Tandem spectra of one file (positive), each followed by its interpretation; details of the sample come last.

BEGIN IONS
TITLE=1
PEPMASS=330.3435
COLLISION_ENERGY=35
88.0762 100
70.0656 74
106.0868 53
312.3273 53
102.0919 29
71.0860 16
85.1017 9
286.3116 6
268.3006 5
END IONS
Low-mass fragments fit 106.0868 C4H12NO2+, 102.0919 C5H12NO+, 88.0762 C4H10NO+, 85.1017 C6H13+, 71.0860 C5H11+, 70.0656 C4H8N+. Observed at 10.1 min.

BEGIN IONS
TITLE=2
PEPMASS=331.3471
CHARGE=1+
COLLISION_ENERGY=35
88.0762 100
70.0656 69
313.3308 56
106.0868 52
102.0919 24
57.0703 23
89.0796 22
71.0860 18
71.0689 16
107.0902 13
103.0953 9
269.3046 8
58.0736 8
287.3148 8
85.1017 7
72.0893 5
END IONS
Low-mass fragments fit 106.0868 C4H12NO2+, 102.0919 C5H12NO+, 88.0762 C4H10NO+, 85.1017 C6H13+, 71.0860 C5H11+, 70.0656 C4H8N+, 57.0703 C4H9+. Observed at 10.1 min.

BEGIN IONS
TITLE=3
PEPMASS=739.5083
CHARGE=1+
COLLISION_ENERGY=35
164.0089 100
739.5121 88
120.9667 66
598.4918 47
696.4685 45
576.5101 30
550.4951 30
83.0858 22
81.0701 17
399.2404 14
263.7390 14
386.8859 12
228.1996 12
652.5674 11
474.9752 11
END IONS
Ion formula probably C39H74NNaO8P+. The selected precursor is its M+1 isotope peak. Observed at 12.0 min.

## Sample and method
Sample origin: Vibrio cholerae
MS platform: Thermo Fusion Orbitrap
Study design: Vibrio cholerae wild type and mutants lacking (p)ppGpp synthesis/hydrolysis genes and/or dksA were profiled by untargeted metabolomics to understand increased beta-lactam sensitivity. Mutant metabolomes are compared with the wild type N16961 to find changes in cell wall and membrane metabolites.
Strain: N16961 background
Method: rp pos
Material: bacterial cells
Run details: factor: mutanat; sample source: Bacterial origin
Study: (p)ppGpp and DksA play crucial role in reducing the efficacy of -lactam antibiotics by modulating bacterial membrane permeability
